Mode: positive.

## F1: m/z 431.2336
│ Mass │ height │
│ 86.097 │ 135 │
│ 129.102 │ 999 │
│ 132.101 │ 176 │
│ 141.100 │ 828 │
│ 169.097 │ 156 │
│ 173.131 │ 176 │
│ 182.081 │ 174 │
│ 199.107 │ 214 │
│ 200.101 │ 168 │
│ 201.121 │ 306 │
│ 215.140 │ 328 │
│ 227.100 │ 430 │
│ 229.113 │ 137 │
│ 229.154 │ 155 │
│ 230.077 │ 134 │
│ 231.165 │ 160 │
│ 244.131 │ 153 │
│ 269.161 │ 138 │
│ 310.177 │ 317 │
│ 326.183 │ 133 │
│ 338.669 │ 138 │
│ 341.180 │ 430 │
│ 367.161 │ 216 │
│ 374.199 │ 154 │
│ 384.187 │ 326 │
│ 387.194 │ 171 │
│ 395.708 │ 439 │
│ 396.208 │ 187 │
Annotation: By mass alone: 169.097 C8H13N2O2+, 129.102 C6H13N2O+. Retention 2.8 min.

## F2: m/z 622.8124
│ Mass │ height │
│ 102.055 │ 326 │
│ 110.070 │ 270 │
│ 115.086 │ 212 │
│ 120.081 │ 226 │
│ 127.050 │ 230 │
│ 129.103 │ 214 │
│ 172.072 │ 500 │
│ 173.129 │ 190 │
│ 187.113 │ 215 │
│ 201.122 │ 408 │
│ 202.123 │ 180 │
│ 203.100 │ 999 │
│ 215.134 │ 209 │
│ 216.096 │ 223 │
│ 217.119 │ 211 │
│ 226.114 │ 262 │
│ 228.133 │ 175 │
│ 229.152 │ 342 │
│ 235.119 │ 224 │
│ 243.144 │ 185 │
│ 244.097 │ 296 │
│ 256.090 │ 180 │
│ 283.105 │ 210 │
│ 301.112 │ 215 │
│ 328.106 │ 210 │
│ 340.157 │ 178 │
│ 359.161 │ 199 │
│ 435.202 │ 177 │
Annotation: By mass alone: 127.050 C5H7N2O2+, 120.081 C8H10N+, 115.086 C5H11N2O+, 110.070 C5H8N3+, 102.055 C4H8NO2+. Commonly read as 120.081 (phenylalanine immonium), 110.070 (histidine immonium), though other structures fit. Retention 3.0 min.

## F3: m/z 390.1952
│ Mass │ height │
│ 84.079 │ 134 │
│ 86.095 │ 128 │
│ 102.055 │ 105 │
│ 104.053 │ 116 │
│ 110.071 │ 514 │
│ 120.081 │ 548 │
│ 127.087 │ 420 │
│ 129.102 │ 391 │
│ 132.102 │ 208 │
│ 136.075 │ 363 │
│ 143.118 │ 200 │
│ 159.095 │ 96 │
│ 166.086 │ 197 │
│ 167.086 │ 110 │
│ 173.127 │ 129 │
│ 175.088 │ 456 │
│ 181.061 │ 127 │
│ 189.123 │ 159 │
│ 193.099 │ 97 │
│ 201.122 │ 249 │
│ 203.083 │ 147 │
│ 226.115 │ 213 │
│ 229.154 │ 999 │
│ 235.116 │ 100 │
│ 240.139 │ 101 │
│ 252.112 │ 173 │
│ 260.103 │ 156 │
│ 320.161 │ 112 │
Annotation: By mass alone: 166.086 C9H12NO2+, 132.102 C6H14NO2+, 129.102 C6H13N2O+, 120.081 C8H10N+, 110.071 C5H8N3+, 102.055 C4H8NO2+. Commonly read as 120.081 (phenylalanine immonium), 110.071 (histidine immonium), though other structures fit. Retention 3.3 min.

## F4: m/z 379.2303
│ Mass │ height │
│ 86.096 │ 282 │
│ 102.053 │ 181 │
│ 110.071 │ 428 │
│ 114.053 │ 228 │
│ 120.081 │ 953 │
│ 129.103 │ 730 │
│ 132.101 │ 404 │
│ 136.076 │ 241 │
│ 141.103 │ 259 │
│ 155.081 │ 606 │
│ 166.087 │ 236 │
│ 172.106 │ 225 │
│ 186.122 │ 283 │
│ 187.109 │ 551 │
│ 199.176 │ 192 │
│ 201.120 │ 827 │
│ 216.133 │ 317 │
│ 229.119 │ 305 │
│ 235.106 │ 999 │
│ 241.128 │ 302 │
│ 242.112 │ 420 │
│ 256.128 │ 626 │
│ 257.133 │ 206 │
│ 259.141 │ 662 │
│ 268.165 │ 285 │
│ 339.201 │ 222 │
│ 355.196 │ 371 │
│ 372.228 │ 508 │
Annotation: By mass alone: 155.081 C7H11N2O2+, 136.076 C8H10NO+, 132.101 C6H14NO2+, 120.081 C8H10N+, 110.071 C5H8N3+, 86.096 C5H12N+. Commonly read as 136.076 (tyrosine immonium), 120.081 (phenylalanine immonium), 110.071 (histidine immonium), though other structures fit. Retention 3.3 min.

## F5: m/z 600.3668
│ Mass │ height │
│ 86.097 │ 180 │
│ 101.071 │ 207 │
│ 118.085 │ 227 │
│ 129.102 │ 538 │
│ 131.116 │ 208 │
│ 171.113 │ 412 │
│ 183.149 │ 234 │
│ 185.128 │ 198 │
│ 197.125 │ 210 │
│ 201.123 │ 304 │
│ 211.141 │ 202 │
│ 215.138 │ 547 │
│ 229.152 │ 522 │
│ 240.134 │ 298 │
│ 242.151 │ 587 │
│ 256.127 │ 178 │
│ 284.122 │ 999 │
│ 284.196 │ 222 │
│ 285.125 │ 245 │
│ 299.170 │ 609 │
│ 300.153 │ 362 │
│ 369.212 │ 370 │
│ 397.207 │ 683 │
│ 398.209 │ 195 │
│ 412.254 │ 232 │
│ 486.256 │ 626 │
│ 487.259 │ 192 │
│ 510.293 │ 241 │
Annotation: By mass alone: 171.113 C8H15N2O2+, 129.102 C6H13N2O+, 101.071 C4H9N2O+. Retention 3.3 min.

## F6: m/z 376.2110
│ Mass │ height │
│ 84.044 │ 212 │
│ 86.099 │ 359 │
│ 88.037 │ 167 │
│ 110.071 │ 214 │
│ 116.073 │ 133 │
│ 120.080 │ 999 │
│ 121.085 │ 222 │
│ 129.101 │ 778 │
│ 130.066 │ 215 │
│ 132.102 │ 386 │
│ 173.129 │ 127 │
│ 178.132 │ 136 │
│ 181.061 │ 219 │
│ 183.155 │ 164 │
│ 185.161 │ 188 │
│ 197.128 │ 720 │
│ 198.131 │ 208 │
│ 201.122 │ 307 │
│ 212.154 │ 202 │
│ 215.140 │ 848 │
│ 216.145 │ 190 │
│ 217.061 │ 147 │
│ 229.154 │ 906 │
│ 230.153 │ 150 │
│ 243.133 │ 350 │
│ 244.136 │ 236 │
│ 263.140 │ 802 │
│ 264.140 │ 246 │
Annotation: Precursor loses C6H10O4 to 230.153. By mass alone: 173.129 C8H17N2O2+, 132.102 C6H14NO2+, 110.071 C5H8N3+, 84.044 C4H6NO+. Commonly read as 110.071 (histidine immonium), 84.044 (glutamate or glutamine fragment), though other structures fit. Retention 3.4 min.

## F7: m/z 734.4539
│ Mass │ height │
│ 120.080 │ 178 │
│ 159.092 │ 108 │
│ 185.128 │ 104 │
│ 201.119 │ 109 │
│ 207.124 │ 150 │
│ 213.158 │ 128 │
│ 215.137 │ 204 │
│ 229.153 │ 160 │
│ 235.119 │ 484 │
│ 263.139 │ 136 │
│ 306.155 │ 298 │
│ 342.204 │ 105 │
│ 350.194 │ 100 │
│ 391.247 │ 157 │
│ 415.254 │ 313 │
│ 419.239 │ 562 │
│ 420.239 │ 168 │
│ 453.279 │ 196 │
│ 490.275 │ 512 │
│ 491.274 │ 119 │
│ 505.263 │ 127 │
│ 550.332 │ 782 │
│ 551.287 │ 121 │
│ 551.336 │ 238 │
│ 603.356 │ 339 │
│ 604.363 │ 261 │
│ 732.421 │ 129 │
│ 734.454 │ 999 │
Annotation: By mass alone: 159.092 C10H11N2+. Retention 3.7 min.

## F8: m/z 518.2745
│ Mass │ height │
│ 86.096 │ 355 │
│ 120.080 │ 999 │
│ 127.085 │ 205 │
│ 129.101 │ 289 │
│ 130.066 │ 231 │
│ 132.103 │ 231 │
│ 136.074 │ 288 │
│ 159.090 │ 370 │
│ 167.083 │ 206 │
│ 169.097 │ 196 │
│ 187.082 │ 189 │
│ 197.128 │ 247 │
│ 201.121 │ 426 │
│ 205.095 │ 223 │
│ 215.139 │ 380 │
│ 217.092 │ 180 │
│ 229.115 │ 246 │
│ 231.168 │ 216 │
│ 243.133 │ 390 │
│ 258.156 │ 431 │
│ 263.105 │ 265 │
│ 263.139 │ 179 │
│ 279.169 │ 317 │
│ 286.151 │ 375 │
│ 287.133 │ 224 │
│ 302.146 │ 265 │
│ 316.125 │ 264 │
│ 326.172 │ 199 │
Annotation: By mass alone: 169.097 C8H13N2O2+, 120.080 C8H10N+, 86.096 C5H12N+. Commonly read as 120.080 (phenylalanine immonium), 86.096 (leucine or isoleucine immonium), though other structures fit. Retention 3.7 min.

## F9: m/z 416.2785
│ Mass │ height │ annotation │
│ 91.053 │ 498 │ C7H7+ │
│ 102.054 │ 107 │ C4H8NO2+ │
│ 105.070 │ 204 │ C8H9+ │
│ 120.080 │ 96 │ C8H10N+ │
│ 121.066 │ 152 │  │
│ 131.068 │ 119 │  │
│ 131.083 │ 293 │  │
│ 133.062 │ 216 │  │
│ 135.078 │ 383 │  │
│ 145.101 │ 126 │ C11H13+ │
│ 146.064 │ 88 │  │
│ 147.079 │ 95 │  │
│ 148.076 │ 478 │ C9H10NO+ │
│ 148.119 │ 85 │  │
│ 149.084 │ 217 │ C9H11NO+• │
│ 160.019 │ 134 │  │
│ 160.075 │ 398 │ C10H10NO+ │
│ 164.111 │ 113 │  │
│ 165.085 │ 110 │  │
│ 216.108 │ 83 │  │
│ 230.153 │ 963 │ C15H20NO+ │
│ 231.161 │ 215 │ C15H21NO+• │
│ 232.170 │ 797 │ C15H22NO+ │
│ 233.172 │ 152 │  │
│ 248.165 │ 433 │ C15H22NO2+ │
│ 249.161 │ 126 │  │
│ 380.256 │ 999 │  │
│ 398.272 │ 92 │  │
Annotation: Composition C25H38NO4+; not identified further. (p = 1.00). Retention 5.2 min.

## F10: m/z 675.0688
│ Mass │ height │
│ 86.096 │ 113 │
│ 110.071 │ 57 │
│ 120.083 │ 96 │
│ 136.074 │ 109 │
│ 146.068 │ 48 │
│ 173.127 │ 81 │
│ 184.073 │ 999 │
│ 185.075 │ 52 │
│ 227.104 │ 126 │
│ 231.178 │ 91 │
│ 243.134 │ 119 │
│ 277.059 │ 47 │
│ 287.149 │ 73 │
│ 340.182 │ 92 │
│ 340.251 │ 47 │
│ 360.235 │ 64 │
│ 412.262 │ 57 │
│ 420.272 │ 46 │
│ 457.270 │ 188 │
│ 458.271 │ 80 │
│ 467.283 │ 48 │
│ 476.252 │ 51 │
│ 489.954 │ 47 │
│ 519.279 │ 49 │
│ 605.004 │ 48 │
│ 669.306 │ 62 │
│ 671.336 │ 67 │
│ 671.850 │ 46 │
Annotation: By mass alone: 110.071 C5H8N3+, 86.096 C5H12N+. Retention 5.7 min.

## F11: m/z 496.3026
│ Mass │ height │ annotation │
│ 98.987 │ 46 │  │
│ 104.106 │ 185 │ C5H14NO+ │
│ 107.084 │ 32 │  │
│ 124.998 │ 110 │  │
│ 138.023 │ 37 │  │
│ 155.011 │ 68 │  │
│ 179.108 │ 37 │  │
│ 184.072 │ 999 │  │
│ 185.078 │ 37 │  │
│ 278.151 │ 33 │  │
│ 311.254 │ 54 │  │
│ 324.291 │ 33 │  │
│ 329.127 │ 30 │  │
│ 436.191 │ 38 │  │
│ 447.046 │ 33 │  │
│ 494.316 │ 49 │  │
Annotation: Tentatively the lipid PC 15:0 (C23H46NO8P, [M+H]+). (p = 0.57). Retention 6.3 min.

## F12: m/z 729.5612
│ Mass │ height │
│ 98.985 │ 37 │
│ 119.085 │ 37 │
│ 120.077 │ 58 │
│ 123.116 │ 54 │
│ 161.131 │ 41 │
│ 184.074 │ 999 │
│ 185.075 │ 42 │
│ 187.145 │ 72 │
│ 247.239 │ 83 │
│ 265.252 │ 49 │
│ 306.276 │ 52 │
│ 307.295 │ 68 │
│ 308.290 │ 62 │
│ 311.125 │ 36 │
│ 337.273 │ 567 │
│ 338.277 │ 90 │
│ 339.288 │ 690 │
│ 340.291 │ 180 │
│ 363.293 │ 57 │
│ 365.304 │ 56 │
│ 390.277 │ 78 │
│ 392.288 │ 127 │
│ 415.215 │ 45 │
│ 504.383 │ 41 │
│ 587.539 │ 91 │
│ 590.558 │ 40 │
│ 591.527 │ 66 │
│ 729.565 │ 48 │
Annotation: Composition C41H79NO7P+; not identified further. What was isolated is the M+1 isotope of that ion. (p = 0.95). Retention 6.3 min.

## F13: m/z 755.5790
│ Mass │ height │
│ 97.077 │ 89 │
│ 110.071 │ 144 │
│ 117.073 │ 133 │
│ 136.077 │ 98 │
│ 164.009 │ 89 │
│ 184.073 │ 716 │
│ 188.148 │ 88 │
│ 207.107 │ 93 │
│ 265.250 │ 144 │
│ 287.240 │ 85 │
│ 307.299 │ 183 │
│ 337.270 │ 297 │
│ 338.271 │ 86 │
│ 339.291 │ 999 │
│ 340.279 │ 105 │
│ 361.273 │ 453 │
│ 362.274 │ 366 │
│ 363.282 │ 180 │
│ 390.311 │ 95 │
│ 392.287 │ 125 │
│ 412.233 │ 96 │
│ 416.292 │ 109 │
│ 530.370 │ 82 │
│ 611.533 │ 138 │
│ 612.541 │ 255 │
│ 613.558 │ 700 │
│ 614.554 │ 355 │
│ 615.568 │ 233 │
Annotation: Best ion formula, uncertain: C43H81NO7P+. What was isolated is the M+1 isotope of that ion. (p = 0.56). Retention 6.5 min.

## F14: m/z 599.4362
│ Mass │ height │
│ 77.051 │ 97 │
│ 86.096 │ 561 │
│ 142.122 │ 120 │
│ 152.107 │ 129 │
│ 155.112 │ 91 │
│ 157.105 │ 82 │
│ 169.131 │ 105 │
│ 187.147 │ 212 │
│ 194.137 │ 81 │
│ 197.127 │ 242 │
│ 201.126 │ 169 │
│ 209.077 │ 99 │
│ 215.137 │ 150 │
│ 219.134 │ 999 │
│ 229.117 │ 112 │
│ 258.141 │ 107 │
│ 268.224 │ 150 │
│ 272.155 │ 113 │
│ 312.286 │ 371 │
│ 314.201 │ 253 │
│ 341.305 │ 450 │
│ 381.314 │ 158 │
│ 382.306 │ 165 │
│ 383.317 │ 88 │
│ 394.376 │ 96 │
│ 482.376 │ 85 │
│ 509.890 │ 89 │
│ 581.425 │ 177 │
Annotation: Precursor loses H2O to 581.425. By mass alone: 152.107 C9H14NO+, 142.122 C8H16NO+, 86.096 C5H12N+. Commonly read as 86.096 (leucine or isoleucine immonium), though other structures fit. Retention 7.3 min.

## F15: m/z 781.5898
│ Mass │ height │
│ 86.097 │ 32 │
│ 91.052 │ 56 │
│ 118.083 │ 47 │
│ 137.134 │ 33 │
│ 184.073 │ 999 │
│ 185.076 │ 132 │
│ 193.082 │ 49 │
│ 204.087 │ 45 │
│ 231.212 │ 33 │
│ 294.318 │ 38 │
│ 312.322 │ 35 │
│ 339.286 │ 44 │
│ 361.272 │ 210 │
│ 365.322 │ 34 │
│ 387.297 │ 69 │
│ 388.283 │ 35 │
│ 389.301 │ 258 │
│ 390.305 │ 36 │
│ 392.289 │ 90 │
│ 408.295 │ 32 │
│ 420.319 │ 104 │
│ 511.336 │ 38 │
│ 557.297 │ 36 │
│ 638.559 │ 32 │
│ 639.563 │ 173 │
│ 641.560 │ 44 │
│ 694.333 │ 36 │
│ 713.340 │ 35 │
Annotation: Best ion formula, uncertain: C45H83NO7P+. Retention 7.6 min.

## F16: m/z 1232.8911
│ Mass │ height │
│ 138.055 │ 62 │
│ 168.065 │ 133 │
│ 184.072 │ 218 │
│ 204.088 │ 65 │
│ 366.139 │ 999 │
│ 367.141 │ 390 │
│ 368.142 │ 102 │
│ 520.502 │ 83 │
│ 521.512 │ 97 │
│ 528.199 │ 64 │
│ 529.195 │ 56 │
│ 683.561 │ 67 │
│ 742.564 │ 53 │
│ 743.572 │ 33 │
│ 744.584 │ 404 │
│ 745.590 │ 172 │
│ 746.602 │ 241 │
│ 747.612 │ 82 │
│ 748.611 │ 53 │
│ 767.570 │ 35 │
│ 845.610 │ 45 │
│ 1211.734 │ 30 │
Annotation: By mass alone: 168.065 C8H10NO3+, 138.055 C7H8NO2+. Retention 8.3 min.

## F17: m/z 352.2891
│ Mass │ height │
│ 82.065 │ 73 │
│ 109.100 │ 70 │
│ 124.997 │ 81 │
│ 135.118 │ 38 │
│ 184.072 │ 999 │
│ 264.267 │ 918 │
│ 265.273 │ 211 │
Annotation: By mass alone: 109.100 C8H13+, 82.065 C5H8N+. Retention 9.4 min.

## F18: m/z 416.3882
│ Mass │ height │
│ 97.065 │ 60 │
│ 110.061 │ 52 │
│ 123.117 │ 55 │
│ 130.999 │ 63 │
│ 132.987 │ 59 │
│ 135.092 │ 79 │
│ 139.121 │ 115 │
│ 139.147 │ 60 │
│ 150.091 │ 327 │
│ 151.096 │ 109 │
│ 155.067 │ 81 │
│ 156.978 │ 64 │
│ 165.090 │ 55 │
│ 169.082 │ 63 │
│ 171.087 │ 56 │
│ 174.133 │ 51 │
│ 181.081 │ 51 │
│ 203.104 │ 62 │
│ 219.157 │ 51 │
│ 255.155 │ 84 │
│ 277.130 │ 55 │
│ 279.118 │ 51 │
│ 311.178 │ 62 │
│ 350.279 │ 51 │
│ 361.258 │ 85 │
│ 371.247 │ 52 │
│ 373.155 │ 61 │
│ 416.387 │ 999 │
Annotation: By mass alone: 171.087 C6H11N4O2+, 150.091 C9H12NO+, 139.147 C10H19+, 135.092 C8H11N2+, 123.117 C9H15+, 97.065 C6H9O+. Retention 10.3 min.

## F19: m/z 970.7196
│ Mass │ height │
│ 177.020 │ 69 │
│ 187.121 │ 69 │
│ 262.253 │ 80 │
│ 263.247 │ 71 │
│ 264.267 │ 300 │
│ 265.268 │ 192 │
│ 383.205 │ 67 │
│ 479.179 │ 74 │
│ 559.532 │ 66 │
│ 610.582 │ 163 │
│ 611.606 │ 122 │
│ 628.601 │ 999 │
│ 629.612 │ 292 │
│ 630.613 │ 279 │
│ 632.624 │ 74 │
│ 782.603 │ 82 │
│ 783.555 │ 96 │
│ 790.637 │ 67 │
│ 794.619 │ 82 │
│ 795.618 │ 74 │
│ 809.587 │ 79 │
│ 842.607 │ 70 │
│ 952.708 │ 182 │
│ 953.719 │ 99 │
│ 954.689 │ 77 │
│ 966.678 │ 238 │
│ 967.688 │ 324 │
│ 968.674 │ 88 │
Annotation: Composition C54H100NO13+; not identified further. This scan alone may not settle the call. Retention 10.7 min.

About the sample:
Sample origin: Homo sapiens
Instrument: maXis
Material: sputum
Clinical group: cystic fibrosis
Extract: ethyl acetate and methanol
Method: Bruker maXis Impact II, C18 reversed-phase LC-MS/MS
Title: Longitudinal CF Sputum Samples
Accession: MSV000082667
